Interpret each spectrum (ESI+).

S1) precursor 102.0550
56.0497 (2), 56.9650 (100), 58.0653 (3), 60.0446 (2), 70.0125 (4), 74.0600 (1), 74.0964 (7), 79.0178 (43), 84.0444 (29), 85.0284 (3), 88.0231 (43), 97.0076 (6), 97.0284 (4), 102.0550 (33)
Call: Tentative composition C4H8NO2+. Much of the strong signal is not assigned to this ion. Retention time: 12 s.

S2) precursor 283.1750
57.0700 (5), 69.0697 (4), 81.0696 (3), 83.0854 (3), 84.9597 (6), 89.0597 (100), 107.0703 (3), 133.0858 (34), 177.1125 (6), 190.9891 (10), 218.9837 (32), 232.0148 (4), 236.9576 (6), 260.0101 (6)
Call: [M+H]+ of C12H26O7; best candidate, uncertain: Hexaethylene glycol, OCCOCCOCCOCCOCCOCCO. (p = 0.56). Retention time: 15 s.
Peak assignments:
57.0700 = C4H9+
69.0697 = C5H9+
89.0597 = C4H9O2+
133.0858 = C6H13O3+
177.1125 = C8H17O4+
Candidates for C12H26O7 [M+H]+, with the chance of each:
0.56 Hexaethylene glycol, OCCOCCOCCOCCOCCOCCO
0.44 not listed

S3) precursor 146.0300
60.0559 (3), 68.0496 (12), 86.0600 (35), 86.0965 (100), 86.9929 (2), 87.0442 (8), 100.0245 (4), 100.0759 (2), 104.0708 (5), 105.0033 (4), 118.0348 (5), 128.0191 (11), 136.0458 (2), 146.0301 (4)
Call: Mass differences fit H2O to 128.0191. Retention time: 16 s.

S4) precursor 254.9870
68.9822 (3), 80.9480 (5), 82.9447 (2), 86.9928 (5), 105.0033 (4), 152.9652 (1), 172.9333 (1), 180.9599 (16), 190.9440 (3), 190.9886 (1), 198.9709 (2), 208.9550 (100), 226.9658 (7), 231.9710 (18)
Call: Reads as inorganic or metal-containing ion. (p = 0.80). Retention time: 17 s.

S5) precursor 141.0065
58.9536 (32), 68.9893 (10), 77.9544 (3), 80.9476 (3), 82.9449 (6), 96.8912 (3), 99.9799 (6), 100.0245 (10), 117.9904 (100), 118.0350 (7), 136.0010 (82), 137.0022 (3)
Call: Likely magnesium adduct ion: MgC4H6N2Cl+. (p = 0.69). Retention time: 17 s.

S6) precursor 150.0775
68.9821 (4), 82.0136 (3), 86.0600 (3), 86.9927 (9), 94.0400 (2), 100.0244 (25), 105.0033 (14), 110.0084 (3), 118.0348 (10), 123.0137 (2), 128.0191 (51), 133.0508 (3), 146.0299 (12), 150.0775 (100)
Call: Tentative composition C6H8N5+. Much of the strong signal is not assigned to this ion. Retention time: 21 s.

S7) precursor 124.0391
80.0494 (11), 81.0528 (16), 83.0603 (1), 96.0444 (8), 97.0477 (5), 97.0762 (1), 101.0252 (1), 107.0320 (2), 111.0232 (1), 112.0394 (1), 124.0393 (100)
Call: The ion is C6H6NO2+. Retention time: 23 s.

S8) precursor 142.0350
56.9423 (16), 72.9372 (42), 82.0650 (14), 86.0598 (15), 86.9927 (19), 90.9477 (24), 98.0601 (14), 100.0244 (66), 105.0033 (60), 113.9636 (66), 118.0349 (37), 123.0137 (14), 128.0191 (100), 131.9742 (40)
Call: Mass differences fit C2H2O to 100.0244. Retention time: 23 s.

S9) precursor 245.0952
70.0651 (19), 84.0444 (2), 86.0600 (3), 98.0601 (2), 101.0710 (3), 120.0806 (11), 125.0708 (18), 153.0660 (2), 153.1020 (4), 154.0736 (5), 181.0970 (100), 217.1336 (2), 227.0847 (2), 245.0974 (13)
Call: [M+H]+ of C10H16N2O3S; a weak lead is Cyclo(L-Pro-OMet), C[S+]([O-])CCC1NC(=O)C2CCCN2C1=O or something close to it. Likely class: Carboxylic acids and derivatives. (p = 0.56). Retention time: 23 s.
Peak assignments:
70.0651 = C4H8N+
120.0806 = C8H10N+
125.0708 = C6H9N2O+
153.1020 = C8H13N2O+
181.0970 = C9H13N2O2+
245.0974 = C10H17N2O3S+ precursor
Candidates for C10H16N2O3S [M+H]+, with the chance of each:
0.56 Cyclo(L-Pro-OMet), C[S+]([O-])CCC1NC(=O)C2CCCN2C1=O
0.44 not listed

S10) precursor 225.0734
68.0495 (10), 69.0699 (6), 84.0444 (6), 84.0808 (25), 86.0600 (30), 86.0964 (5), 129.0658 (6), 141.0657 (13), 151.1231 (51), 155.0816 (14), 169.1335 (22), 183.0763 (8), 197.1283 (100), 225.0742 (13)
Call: By mass alone: 155.0816 C7H11N2O2+, 129.0658 C5H9N2O2+, 86.0600 C4H8NO+, 84.0444 C4H6NO+, 69.0699 C5H9+, 68.0495 C4H6N+. Retention time: 57 s.

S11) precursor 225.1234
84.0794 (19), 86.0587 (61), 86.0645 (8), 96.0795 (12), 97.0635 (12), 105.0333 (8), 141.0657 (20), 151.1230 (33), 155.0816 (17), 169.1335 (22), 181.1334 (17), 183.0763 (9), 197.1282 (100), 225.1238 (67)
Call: Ion C11H17N2O3+, likely [M+H]+ of C11H16N2O3; structure open. Likely class: Carboxylic acids and derivatives. (p = 0.77). Retention time: 67 s.
Peak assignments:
105.0333 = C7H5O+
141.0657 = C6H9N2O2+
151.1230 = C9H15N2+
155.0816 = C7H11N2O2+
169.1335 = C9H17N2O+
181.1334 = C10H17N2O+
183.0763 = C8H11N2O3+
197.1282 = C10H17N2O2+
225.1238 = C11H17N2O3+ precursor
Candidates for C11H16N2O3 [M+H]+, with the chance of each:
0.16 CC(C)C=C1NC(=O)C2CC(O)CN2C1=O (in silico)
0.84 not listed

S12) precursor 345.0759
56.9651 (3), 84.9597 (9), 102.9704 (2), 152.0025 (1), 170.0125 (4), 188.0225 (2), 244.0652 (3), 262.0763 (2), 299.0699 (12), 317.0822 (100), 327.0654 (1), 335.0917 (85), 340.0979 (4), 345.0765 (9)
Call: Tentative composition C21H13O5+. (p = 0.72). Retention time: 86 s.
Peak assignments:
299.0699 = C20H11O3+
317.0822 = C20H13O4+
345.0765 = C21H13O5+ precursor

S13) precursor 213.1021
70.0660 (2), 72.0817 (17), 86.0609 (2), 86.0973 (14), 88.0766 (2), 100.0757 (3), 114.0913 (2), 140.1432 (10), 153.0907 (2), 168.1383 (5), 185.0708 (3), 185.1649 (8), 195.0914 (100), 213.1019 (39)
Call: Tentative composition C13H13N2O+. Another ion of the same compound would help confirm this. (p = 0.77). Retention time: 153 s.
Peak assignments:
195.0914 = C13H11N2+
213.1019 = C13H13N2O+ precursor

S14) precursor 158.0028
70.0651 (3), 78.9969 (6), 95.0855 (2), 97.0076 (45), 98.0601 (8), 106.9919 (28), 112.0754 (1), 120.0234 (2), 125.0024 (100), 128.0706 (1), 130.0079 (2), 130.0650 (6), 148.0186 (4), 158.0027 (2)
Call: Unassigned. Retention time: 156 s.

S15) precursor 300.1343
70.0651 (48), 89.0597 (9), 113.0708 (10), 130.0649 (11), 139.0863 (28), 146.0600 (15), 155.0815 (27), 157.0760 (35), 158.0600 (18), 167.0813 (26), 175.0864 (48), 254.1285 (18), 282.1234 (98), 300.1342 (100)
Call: [M+H]+ of C16H17N3O3; a weak lead is O=C1C2CC3(O)c4ccccc4NC3N2C(=O)C2CCCN12 or something close to it. Likely class: Indoles and derivatives. (p = 0.53). Retention time: 161 s.
Peak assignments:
70.0651 = C4H8N+
113.0708 = C5H9N2O+
130.0649 = C9H8N+
139.0863 = C7H11N2O+
146.0600 = C9H8NO+
155.0815 = C7H11N2O2+
157.0760 = C10H9N2+
158.0600 = C10H8NO+
167.0813 = C8H11N2O2+
175.0864 = C10H11N2O+
254.1285 = C15H16N3O+
282.1234 = C16H16N3O2+
300.1342 = C16H18N3O3+ precursor
Candidates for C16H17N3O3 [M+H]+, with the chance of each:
0.53 O=C1C2CC3(O)c4ccccc4NC3N2C(=O)C2CCCN12
0.47 not listed

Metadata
Source: Labrenzia alba
Mass spectrometer: Q Exactive Plus
Preparation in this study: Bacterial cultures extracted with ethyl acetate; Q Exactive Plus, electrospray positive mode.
Extract: ethyl acetate
Material: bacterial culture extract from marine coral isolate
Method: Q Exactive Plus, positive ESI
Data set: 18 Bacterial Strains 03092020
